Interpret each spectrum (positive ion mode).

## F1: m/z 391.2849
intense (over 40%): m/z 149.024 [C8H5O3+], 309.258 [C23H33+ loss of CH6O4], 355.263 [C24H35O2+ loss of 2 H2O]
moderate (10 to 40%): m/z 145.101 [C11H13+], 159.117 [C12H15+], 337.253 [C24H33O+ loss of 3 H2O], 373.274 [C24H37O3+ loss of H2O]
faint (up to 10%): m/z 81.071 [C6H9+], 93.070, 95.086 [C7H11+], 105.070 [C8H9+], 107.086 [C8H11+], 109.102 [C8H13+], 119.086 [C9H11+], 121.102 [C9H13+], 131.086, 133.102 [C10H13+], 135.117 [C10H15+], 147.117 [C11H15+], 149.133 [C11H17+], 161.133 [C12H17+], 163.149, 167.034 [C8H7O4+], 173.133, 187.149, 199.148 [C15H19+], 201.164 [C15H21+], 213.164 [C16H21+], 215.180 [C16H23+], 227.143, 227.180 [C17H23+], 245.154, 259.170, 319.242 [C24H31+ loss of H8O4], 327.268 [C23H35O+ loss of CH2O2 + H2O], 391.285 [C24H39O4+ precursor]
What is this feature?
Likely 12-Ketolithocholic acid, CC(CCC(=O)O)C1CCC2C3CCC4CC(O)CCC4(C)C3CC(=O)C12C or a close isomer (C24H38O4, [M+H]+). Class: Steroids and steroid derivatives. (p = 0.77). RT = 0.2 min.
Candidates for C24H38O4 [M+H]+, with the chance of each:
  12-Ketolithocholic acid, CC(CCC(=O)O)C1CCC2C3CCC4CC(O)CCC4(C)C3CC(=O)C12C, p=0.20
  3beta-Hydroxy-11-oxo-5beta-cholan-24-oic Acid, CC(CCC(=O)O)C1CCC2C3CCC4CC(O)CCC4(C)C3C(=O)CC12C, p=0.12
  3alpha,7beta-Dihydroxy-5beta-chol-22-en-24-oic Acid, CC(C=CC(=O)O)C1CCC2C3C(O)CC4CC(O)CCC4(C)C3CCC12C, p=0.06
  7beta-Hydroxy-12-oxo-5beta-cholan-24-oic Acid, CC(CCC(=O)O)C1CCC2C3C(O)CC4CCCCC4(C)C3CC(=O)C12C, p=0.05
  something else, p=0.57

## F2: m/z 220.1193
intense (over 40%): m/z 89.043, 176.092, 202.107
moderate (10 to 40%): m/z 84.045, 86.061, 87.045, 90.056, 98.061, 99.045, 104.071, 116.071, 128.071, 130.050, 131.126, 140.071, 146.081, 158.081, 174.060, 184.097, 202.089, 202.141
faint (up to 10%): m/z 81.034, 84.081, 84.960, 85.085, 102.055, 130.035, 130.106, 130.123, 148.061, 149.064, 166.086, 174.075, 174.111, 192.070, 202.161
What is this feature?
Small ions: 146.081 C6H12NO3+, 130.050 C5H8NO3+, 128.071 C6H10NO2+, 116.071 C5H10NO2+, 104.071 C4H10NO2+, 102.055 C4H8NO2+, 99.045 C5H7O2+, 98.061 C5H8NO+, 90.056 C3H8NO2+, 87.045 C4H7O2+, 86.061 C4H8NO+, 84.081 C5H10N+, 84.045 C4H6NO+. RT = 0.4 min

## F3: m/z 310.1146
intense (over 40%): m/z 84.081 [C5H10N+], 121.029 [C7H5O2+], 213.124, 274.092 [C11H16NO7+ loss of 2 H2O]
moderate (10 to 40%): m/z 98.061 [C5H8NO+], 102.092 [C5H12NO+], 112.040 [C5H6NO2+], 116.071 [C5H10NO2+], 126.055 [C6H8NO2+], 129.103, 130.050 [C5H8NO3+], 136.062, 167.034 [C8H7O4+], 174.039, 179.034 [C9H7O4+], 195.113, 196.061 [C9H10NO4+], 197.045 [C9H9O5+], 199.084 [C9H13NO4+•], 232.082 [C9H14NO6+ loss of C2H6O3], 292.103 [C11H18NO8+ loss of H2O]
faint (up to 10%): m/z 84.045 [C4H6NO+], 103.040 [C4H7O3+], 118.087 [C5H12NO2+], 123.044 [C7H7O2+], 130.087 [C6H12NO2+], 150.055 [C8H8NO2+], 151.039 [C8H7O3+], 154.050 [C7H8NO3+], 166.050 [C8H8NO3+], 172.060 [C7H10NO4+], 178.049, 214.071 [C9H12NO5+ loss of C2H8O4], 215.055 [C9H11O6+ loss of C2H9NO3], 256.082 [C11H14NO6+ loss of 3 H2O], 292.138
Annotation?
Ion formula C11H20NO9+; adduct and structure open. (p = 1.00). RT = 0.4 min

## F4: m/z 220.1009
intense (over 40%): m/z 89.043 [C4H9S+], 146.081 [C6H12NO3+ loss of C3H6S], 202.108
moderate (10 to 40%): m/z 75.064, 84.045 [C4H6NO+], 86.097 [C5H12N+], 87.045 [C4H7O2+], 90.056 [C3H8NO2+], 102.055 [C4H8NO2+], 128.071 [C6H10NO2+ loss of C3H8OS], 130.050 [C5H8NO3+ loss of C4H10S], 130.123 [C7H16NO+ loss of C2H2O2S], 131.126, 140.071 [C7H10NO2+ loss of C2H8OS], 158.081 [C7H12NO3+ loss of C2H6S], 174.077, 174.113 [C8H16NO3+ loss of CH2S], 174.131, 176.092, 184.097 [C9H14NO3+ loss of H4S], 202.090 [C9H16NO2S+ loss of H2O], 202.144, 202.164, 220.101 [C9H18NO3S+ precursor]
faint (up to 10%): m/z 81.034 [C5H5O+], 84.081 [C5H10N+], 86.061 [C4H8NO+], 98.061 [C5H8NO+], 99.045 [C5H7O2+], 104.071 [C4H10NO2+], 116.071 [C5H10NO2+], 118.087 [C5H12NO2+], 119.090 [C6H15S+], 156.102 [C8H14NO2+ loss of CH4OS], 160.097 [C7H14NO3+ loss of C2H4S], 174.061
Which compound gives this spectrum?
[M+H]+ of C9H17NO3S; best candidate, uncertain: 5-(3-methylsulfanylpropylamino)-5-oxopentanoic acid, CSCCCNC(=O)CCCC(=O)O. (p = 0.61). RT = 0.4 min.
Candidates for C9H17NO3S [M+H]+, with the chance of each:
  5-(3-methylsulfanylpropylamino)-5-oxopentanoic acid, CSCCCNC(=O)CCCC(=O)O, p=0.61
  4-(4-methylsulfanylbutanoylamino)butanoic acid, CSCCCC(=O)NCCCC(=O)O, p=0.03
  something else, p=0.36

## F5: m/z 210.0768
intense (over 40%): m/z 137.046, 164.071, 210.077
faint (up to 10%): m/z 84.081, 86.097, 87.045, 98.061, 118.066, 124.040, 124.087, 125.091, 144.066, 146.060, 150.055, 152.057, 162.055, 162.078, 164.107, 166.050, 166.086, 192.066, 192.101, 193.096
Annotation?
Ion C10H12NO4+, likely [M+H]+ of C10H11NO4; structure open. RT = 0.4 min

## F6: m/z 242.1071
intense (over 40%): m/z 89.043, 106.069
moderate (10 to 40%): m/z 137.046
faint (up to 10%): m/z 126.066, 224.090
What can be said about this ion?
Tentative formulas, best first: C9H16N5OS+ (score 0.72, explains 84%). Top candidate: [M+H]+ of C9H15N5OS. If C9H16N5OS+: fragment formulas: 137.046 C5H5N4O+, 106.069 C4H12NS+, 89.043 C4H9S+. RT = 0.4 min

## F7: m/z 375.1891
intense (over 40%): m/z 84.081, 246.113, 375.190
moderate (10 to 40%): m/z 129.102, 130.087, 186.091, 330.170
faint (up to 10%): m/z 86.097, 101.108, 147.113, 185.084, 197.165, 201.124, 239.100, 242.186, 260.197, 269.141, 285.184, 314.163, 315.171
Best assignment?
Small ions: 147.113 C6H15N2O2+, 130.087 C6H12NO2+, 129.102 C6H13N2O+, 86.097 C5H12N+, 84.081 C5H10N+. RT = 0.4 min

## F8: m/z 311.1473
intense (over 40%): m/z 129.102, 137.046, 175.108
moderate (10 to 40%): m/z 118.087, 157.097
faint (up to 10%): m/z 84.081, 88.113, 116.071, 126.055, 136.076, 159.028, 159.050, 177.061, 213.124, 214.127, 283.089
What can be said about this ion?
Small ions: 129.102 C6H13N2O+, 118.087 C5H12NO2+. RT = 0.4 min

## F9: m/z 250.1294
intense (over 40%): m/z 186.113 [C9H16NO3+ loss of CH2O2 + H2O], 232.118 [C10H18NO5+ loss of H2O], 232.155
moderate (10 to 40%): m/z 204.123 [C9H18NO4+ loss of CH2O2], 214.108 [C10H16NO4+ loss of 2 H2O], 250.129 [C10H20NO6+ precursor]
faint (up to 10%): m/z 84.081 [C5H10N+], 85.029, 86.097, 87.032, 88.113 [C5H14N+], 89.043, 96.045, 97.029, 100.113 [C6H14N+], 114.092, 118.087 [C5H12NO2+], 130.087, 131.058, 133.032, 142.123, 144.066, 150.092, 152.107, 160.052, 162.091, 166.123, 168.102 [C9H14NO2+ loss of CH6O4], 172.133, 176.093, 178.062, 196.097, 214.141, 232.085
What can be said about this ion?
Ion formula probably C10H20NO6+. Another ion of the same compound would help confirm this. (p = 0.87). RT = 0.5 min

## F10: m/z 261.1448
intense (over 40%): m/z 86.097 [C5H12N+]
moderate (10 to 40%): m/z 148.061 [C5H10NO4+], 261.145 [C11H21N2O5+ precursor]
faint (up to 10%): m/z 84.081, 88.113 [C5H14N+], 114.067, 130.050 [C5H8NO3+]
Which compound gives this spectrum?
Likely Leu-Glu, CC(C)CC(N)C(=O)NC(CCC(=O)O)C(=O)O or a close isomer (C11H20N2O5, [M+H]+). Class: Carboxylic acids and derivatives. (p = 0.73). RT = 0.5 min.
Candidates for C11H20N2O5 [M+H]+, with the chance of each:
  Isoleucylglutamate, CCC(C)C(N)C(=O)NC(CCC(=O)O)C(=O)O, p=0.16
  Leu-Glu, CC(C)CC(N)C(=O)NC(CCC(=O)O)C(=O)O, p=0.08
  something else, p=0.76

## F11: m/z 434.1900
intense (over 40%): m/z 434.189 [C17H32N5O4S2+ precursor]
moderate (10 to 40%): m/z 169.097 [C8H13N2O2+], 201.069, 323.157 [C12H27N4O2S2+]
faint (up to 10%): m/z 84.081 [C5H10N+], 88.113 [C5H14N+], 110.097 [C7H12N+], 112.040 [C5H6NO2+], 112.113 [C7H14N+], 127.087 [C6H11N2O+], 129.139 [C7H17N2+], 147.076 [C5H11N2O3+], 151.087 [C8H11N2O+], 159.059 [C6H11N2OS+], 183.113 [C9H15N2O2+], 198.160 [C10H20N3O+], 215.086, 218.096, 222.160 [C12H20N3O+], 235.057, 239.187 [C12H23N4O+], 240.171 [C12H22N3O2+], 252.084, 257.197 [C12H25N4O2+], 266.099 [C9H20N3O2S2+], 272.143 [C12H22N3O2S+], 289.169 [C12H25N4O2S+], 304.115 [C12H22N3O2S2+], 306.130 [C12H24N3O2S2+], 308.209 [C15H26N5O2+], 347.157 [C14H27N4O2S2+ loss of C3H5NO2], 374.169 [C15H28N5O2S2+ loss of C2H4O2], 375.152 [C15H27N4O3S2+ loss of C2H5NO], 392.179 [C15H30N5O3S2+ loss of C2H2O], 416.179 [C17H30N5O3S2+ loss of H2O], 417.163 [C17H29N4O4S2+ loss of NH3]
Identity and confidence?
Ion C17H32N5O4S2+, likely [M+H]+ of C17H31N5O4S2; structure open. Class: Carboxylic acids and derivatives. (p = 0.85). RT = 0.5 min

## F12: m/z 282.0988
intense (over 40%): m/z 218.081 [C12H12NO3+ loss of CH2O2 + H2O], 282.097 [C13H16NO6+ precursor]
moderate (10 to 40%): m/z 88.113, 89.043, 173.060 [C11H9O2+], 190.071 [C7H12NO5+ loss of C6H4O], 236.092 [C12H14NO4+ loss of CH2O2], 246.080, 264.090
faint (up to 10%): m/z 81.034 [C5H5O+], 87.045, 104.053, 133.032, 136.062, 150.058, 152.071, 166.072, 172.061 [C7H10NO4+], 176.071, 195.088, 198.076, 200.073, 201.055, 216.066, 219.065 [C12H11O4+ loss of CH5NO2], 228.068
Annotation?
Ion C13H16NO6+, likely [M+H]+ of C13H15NO6; structure open. Class: Carboxylic acids and derivatives. (p = 0.83). RT = 0.5 min

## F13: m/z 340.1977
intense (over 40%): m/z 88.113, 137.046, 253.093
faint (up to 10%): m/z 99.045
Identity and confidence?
Small ions: 137.046 C5H5N4O+, 88.113 C5H14N+. RT = 0.5 min

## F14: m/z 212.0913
intense (over 40%): m/z 195.077, 212.091 [C10H14NO4+ precursor]
moderate (10 to 40%): m/z 87.045 [C4H7O2+], 125.071, 126.055 [C6H8NO2+ loss of C4H6O2], 166.086 [C9H12NO2+ loss of CH2O2], 184.097 [C9H14NO3+ loss of CO], 194.081 [C10H12NO3+ loss of H2O]
faint (up to 10%): m/z 81.034, 84.081, 89.043, 96.045 [C5H6NO+], 98.061 [C5H8NO+], 101.060 [C5H9O2+], 108.045 [C6H6NO+], 110.061, 112.040 [C5H6NO2+], 122.060, 133.032, 134.061 [C8H8NO+ loss of C2H6O3], 138.055, 140.017, 148.076 [C9H10NO+ loss of CH2O2 + H2O], 149.060, 150.055, 152.071 [C8H10NO2+ loss of C2H4O2], 153.065, 164.070, 166.050, 166.098, 166.123, 168.066 [C8H10NO3+ loss of C2H4O], 176.071 [C10H10NO2+ loss of 2 H2O], 194.045, 194.115, 195.112
Best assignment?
Ion C10H14NO4+, likely [M+H]+ of C10H13NO4; structure open. This scan alone may not settle the call. (p = 0.76). RT = 0.5 min

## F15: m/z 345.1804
intense (over 40%): m/z 84.081 [C5H10N+], 88.113 [C5H14N+], 216.102 [C13H14NO2+], 345.182 [C19H25N2O4+ precursor]
moderate (10 to 40%): m/z 81.034 [C5H5O+], 86.097 [C5H12N+], 116.071 [C5H10NO2+], 129.103 [C6H13N2O+], 130.087 [C6H12NO2+], 133.061 [C4H9N2O3+], 185.165, 200.993, 213.160 [C11H21N2O2+], 232.141, 283.079, 300.160 [C18H22NO3+ loss of CH3NO], 327.162
faint (up to 10%): m/z 89.116, 97.029 [C5H5O2+], 115.087 [C5H11N2O+], 130.051 [C5H8NO3+], 140.071 [C7H10NO2+], 140.082, 147.076 [C5H11N2O3+], 170.137, 173.093 [C7H13N2O3+], 175.120, 183.151 [C10H19N2O+], 184.109, 197.104, 212.105, 219.004, 230.115, 255.170, 327.122, 328.197
Which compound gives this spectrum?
Ion formula probably C19H25N2O4+. This scan alone may not settle the call. (p = 0.82). RT = 0.5 min

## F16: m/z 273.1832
intense (over 40%): m/z 88.113 [C5H14N+]
moderate (10 to 40%): m/z 126.055 [C6H8NO2+], 195.150 [C11H19N2O+ loss of C2H6O3]
faint (up to 10%): m/z 84.045 [C4H6NO+], 84.081 [C5H10N+], 116.071, 126.066, 127.070, 128.071 [C6H10NO2+], 130.087, 153.139, 154.123 [C9H16NO+], 166.123 [C10H16NO+], 186.077, 187.087, 219.113, 227.139, 237.124, 255.098, 255.134, 273.182 [C13H25N2O4+ precursor]
Best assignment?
Ion formula probably C13H25N2O4+. (p = 0.68). RT = 0.5 min

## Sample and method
Species: Mus musculus
MS platform: Q Exactive
Preparation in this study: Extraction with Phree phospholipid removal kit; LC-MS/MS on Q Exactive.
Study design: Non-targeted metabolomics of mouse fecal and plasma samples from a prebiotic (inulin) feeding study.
Material: feces
Extract: Phree phospholipid removal kit
Treatment: inulin prebiotic
Study: Plasma and Fecal Samples
